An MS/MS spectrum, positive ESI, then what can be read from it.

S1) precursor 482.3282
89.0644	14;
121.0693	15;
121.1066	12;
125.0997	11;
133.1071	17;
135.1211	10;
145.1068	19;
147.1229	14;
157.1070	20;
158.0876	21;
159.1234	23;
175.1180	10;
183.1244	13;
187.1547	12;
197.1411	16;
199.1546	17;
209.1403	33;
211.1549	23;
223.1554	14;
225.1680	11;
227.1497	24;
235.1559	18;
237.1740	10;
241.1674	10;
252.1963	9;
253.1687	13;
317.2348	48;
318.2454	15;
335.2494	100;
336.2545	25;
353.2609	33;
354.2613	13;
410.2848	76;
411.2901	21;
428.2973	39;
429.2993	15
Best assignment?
Precursor loses 3 H2O to 428.2973. Small ions: 159.1234 C6H15N4O+. No formula scored well. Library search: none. tR 234 s.

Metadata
Organism: Homo sapiens
Acquired on: maXis
Preparation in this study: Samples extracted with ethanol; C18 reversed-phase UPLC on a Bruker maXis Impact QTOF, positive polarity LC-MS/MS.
Clinical group: healthy late preterm infant
Method: C18 RP-UPLC maXis Impact positive mode
Material: feces
Keywords: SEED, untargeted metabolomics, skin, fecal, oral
